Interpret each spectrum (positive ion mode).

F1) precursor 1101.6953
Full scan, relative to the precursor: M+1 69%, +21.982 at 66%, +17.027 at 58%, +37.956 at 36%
++++, >50%: 665.230 [C30H33N8O10+] | +++, 20-50%: 1083.576 / 647.216 [C30H31N8O9+] / 485.214 | ++, 5-20%: 1043.425 / 892.440 / 607.355 / 504.219 / 486.175 / 391.297
Assignment: Tentatively Aureobasidin A, CCC(C)C1NC(=O)C2CCCN2C(=O)C(Cc2ccccc2)N(C)C(=O)C(Cc2ccccc2)NC(=O)C(C(C)C)N(C)C(=O)C(C(C)CC)OC(=O)C(C(C)(C)O)N(C)C(=O)C(CC(C)C)NC(=O)C(C(C)C)N(C)C1=O or a related isomer (C60H92N8O11, [M+H]+). Estimated probability 0.56. Elutes at 40.5 min. Collision energy 35.
Chance of each structure for C60H92N8O11 [M+H]+: Aureobasidin A, CCC(C)C1NC(=O)C2CCCN2C(=O)C(Cc2ccccc2)N(C)C(=O)C(Cc2ccccc2)NC(=O)C(C(C)C)N(C)C(=O)C(C(C)CC)OC(=O)C(C(C)(C)O)N(C)C(=O)C(CC(C)C)NC(=O)C(C(C)C)N(C)C1=O (56%) | something else (44%)

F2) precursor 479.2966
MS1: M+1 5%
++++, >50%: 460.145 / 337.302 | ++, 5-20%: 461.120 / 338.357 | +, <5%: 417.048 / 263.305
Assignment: Tentative composition C23H45NO7P+. What was isolated is the M+1 isotope of that ion. Elutes at 40.5 min. Collision energy 35.

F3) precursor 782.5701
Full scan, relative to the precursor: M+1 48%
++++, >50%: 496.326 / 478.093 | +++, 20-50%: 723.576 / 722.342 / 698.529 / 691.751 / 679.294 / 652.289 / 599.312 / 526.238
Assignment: Tentative composition C44H81NO8P+. Some main peaks are unassigned, so the spectrum may be mixed. Elutes at 40.0 min. Collision energy 35.

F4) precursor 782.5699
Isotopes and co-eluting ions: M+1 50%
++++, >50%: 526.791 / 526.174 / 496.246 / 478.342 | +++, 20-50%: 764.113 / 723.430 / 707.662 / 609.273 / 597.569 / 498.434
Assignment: Tentative composition C44H81NO8P+. Some main peaks are unassigned, so the spectrum may be mixed. Elutes at 40.0 min. Collision energy 35.

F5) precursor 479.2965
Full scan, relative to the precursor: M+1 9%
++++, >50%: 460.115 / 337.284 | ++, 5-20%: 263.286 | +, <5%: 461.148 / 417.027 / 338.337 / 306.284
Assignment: Tentative composition C23H45NO7P+. What was isolated is the M+1 isotope of that ion. Elutes at 40.5 min. Collision energy 35.

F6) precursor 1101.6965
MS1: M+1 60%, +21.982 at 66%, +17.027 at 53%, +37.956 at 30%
++++, >50%: 665.256 [C32H37N6O10+] | +++, 20-50%: 1083.496 / 647.275 | ++, 5-20%: 1043.374 / 892.325 / 607.216 / 486.120 / 485.300 / 339.154 | +, <5%: 970.480
Assignment: Tentatively Aureobasidin A, CCC(C)C1NC(=O)C2CCCN2C(=O)C(Cc2ccccc2)N(C)C(=O)C(Cc2ccccc2)NC(=O)C(C(C)C)N(C)C(=O)C(C(C)CC)OC(=O)C(C(C)(C)O)N(C)C(=O)C(CC(C)C)NC(=O)C(C(C)C)N(C)C1=O or a related isomer (C60H92N8O11, [M+H]+). Estimated probability 0.56. Elutes at 40.3 min. Collision energy 35.
Chance of each structure for C60H92N8O11 [M+H]+: Aureobasidin A, CCC(C)C1NC(=O)C2CCCN2C(=O)C(Cc2ccccc2)N(C)C(=O)C(Cc2ccccc2)NC(=O)C(C(C)C)N(C)C(=O)C(C(C)CC)OC(=O)C(C(C)(C)O)N(C)C(=O)C(CC(C)C)NC(=O)C(C(C)C)N(C)C1=O (56%) | something else (44%)

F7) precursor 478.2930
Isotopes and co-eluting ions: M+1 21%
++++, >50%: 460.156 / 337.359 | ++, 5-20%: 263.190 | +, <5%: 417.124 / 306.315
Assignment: Tentative composition C23H45NO7P+. A better scan would help confirm this. Some main peaks are unassigned, so the spectrum may be mixed. Elutes at 40.5 min. Collision energy 35.

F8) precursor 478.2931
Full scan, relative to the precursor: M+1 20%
++++, >50%: 460.079 / 337.310 [C22H41O2+ (loss of CH4NO5P)] | ++, 5-20%: 263.251 | +, <5%: 417.168 / 245.228
Assignment: Tentative composition C23H45NO7P+. A better scan would help confirm this. Estimated probability 0.70. Elutes at 40.5 min. Collision energy 35.

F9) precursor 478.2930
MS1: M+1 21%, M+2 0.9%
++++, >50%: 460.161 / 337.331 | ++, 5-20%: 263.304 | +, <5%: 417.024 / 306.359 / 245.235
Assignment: Tentative composition C23H45NO7P+. A better scan would help confirm this. Some main peaks are unassigned, so the spectrum may be mixed. Elutes at 40.5 min. Collision energy 35.

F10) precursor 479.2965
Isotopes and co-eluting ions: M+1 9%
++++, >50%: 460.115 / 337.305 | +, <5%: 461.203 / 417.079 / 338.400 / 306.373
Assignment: Tentative composition C23H45NO7P+. What was isolated is the M+1 isotope of that ion. Elutes at 40.6 min. Collision energy 35.

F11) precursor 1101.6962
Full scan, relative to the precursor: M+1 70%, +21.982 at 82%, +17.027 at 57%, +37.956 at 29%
++++, >50%: 665.257 [C32H37N6O10+] | +++, 20-50%: 1083.447 / 647.279 | ++, 5-20%: 1043.384 / 892.168 / 607.231 / 504.113 / 486.178 / 485.291 / 339.202
Assignment: Tentatively Aureobasidin A, CCC(C)C1NC(=O)C2CCCN2C(=O)C(Cc2ccccc2)N(C)C(=O)C(Cc2ccccc2)NC(=O)C(C(C)C)N(C)C(=O)C(C(C)CC)OC(=O)C(C(C)(C)O)N(C)C(=O)C(CC(C)C)NC(=O)C(C(C)C)N(C)C1=O or a related isomer (C60H92N8O11, [M+H]+). A better scan would help confirm this. Estimated probability 0.52. Elutes at 40.4 min. Collision energy 35.
Chance of each structure for C60H92N8O11 [M+H]+: Aureobasidin A, CCC(C)C1NC(=O)C2CCCN2C(=O)C(Cc2ccccc2)N(C)C(=O)C(Cc2ccccc2)NC(=O)C(C(C)C)N(C)C(=O)C(C(C)CC)OC(=O)C(C(C)(C)O)N(C)C(=O)C(CC(C)C)NC(=O)C(C(C)C)N(C)C1=O (52%) | CCC(C)C1OC(=O)C(C(C)(C)O)N(C)C(=O)C(CC(C)C)NC(=O)C(C(C)C)N(C)C(=O)C(CC(C)C)NC(=O)C2CCCN2C(=O)C(Cc2ccccc2)N(C)C(=O)C(Cc2ccccc2)NC(=O)C(C(C)C)N(C)C1=O (6%) | CCC(C)C1NC(=O)C2CCCN2C(=O)C(Cc2ccccc2)N(C)C(=O)C(Cc2ccccc2)NC(=O)C(C(C)C)N(C)C(=O)C(C(C)CC)OC(=O)C(C(O)CC)N(C)C(=O)C(CC(C)C)NC(=O)C(C(C)C)N(C)C1=O (3%) | something else (39%)

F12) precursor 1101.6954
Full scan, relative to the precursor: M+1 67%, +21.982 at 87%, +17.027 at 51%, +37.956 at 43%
++++, >50%: 665.217 [C31H33N6O11+] | +++, 20-50%: 1083.526 / 647.323 | ++, 5-20%: 1043.460 / 892.372 / 607.224 / 486.237 / 485.299 / 339.132 | +, <5%: 391.330
Assignment: Tentatively Aureobasidin A, CCC(C)C1NC(=O)C2CCCN2C(=O)C(Cc2ccccc2)N(C)C(=O)C(Cc2ccccc2)NC(=O)C(C(C)C)N(C)C(=O)C(C(C)CC)OC(=O)C(C(C)(C)O)N(C)C(=O)C(CC(C)C)NC(=O)C(C(C)C)N(C)C1=O or a related isomer (C60H92N8O11, [M+H]+). A better scan would help confirm this. Estimated probability 0.52. Elutes at 40.3 min. Collision energy 35.
Chance of each structure for C60H92N8O11 [M+H]+: Aureobasidin A, CCC(C)C1NC(=O)C2CCCN2C(=O)C(Cc2ccccc2)N(C)C(=O)C(Cc2ccccc2)NC(=O)C(C(C)C)N(C)C(=O)C(C(C)CC)OC(=O)C(C(C)(C)O)N(C)C(=O)C(CC(C)C)NC(=O)C(C(C)C)N(C)C1=O (52%) | CCC(C)C1OC(=O)C(C(C)(C)O)N(C)C(=O)C(CC(C)C)NC(=O)C(C(C)C)N(C)C(=O)C(CC(C)C)NC(=O)C2CCCN2C(=O)C(Cc2ccccc2)N(C)C(=O)C(Cc2ccccc2)NC(=O)C(C(C)C)N(C)C1=O (6%) | CCC(C)C1NC(=O)C2CCCN2C(=O)C(Cc2ccccc2)N(C)C(=O)C(Cc2ccccc2)NC(=O)C(C(C)C)N(C)C(=O)C(C(C)CC)OC(=O)C(C(O)CC)N(C)C(=O)C(CC(C)C)NC(=O)C(C(C)C)N(C)C1=O (3%) | something else (39%)

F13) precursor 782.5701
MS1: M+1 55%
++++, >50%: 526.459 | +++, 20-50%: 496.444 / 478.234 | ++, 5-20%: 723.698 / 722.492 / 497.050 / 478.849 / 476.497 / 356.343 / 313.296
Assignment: Tentative composition C44H81NO8P+. A better scan would help confirm this. Estimated probability 0.73. Elutes at 40.0 min. Collision energy 35.

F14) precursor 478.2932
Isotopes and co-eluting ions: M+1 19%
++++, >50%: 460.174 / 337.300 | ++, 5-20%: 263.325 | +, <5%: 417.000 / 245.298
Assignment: Tentative composition C23H45NO7P+. A better scan would help confirm this. Some main peaks are unassigned, so the spectrum may be mixed. Elutes at 40.5 min. Collision energy 35.

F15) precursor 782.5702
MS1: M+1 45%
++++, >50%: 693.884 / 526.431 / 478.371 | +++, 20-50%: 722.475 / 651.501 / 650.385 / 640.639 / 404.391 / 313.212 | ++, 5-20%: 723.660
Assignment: Tentative composition C44H81NO8P+. A better scan would help confirm this. Elutes at 39.9 min. Collision energy 35.

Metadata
Study organism: Spinacia oleracea
Instrument: LTQ-FT (Thermo Fisher Scientific)
This injection: tissue: leaf; cultivar: Wasesaradaakari; treatment: UV cut film; organism: Spinacia oleracea
Accession: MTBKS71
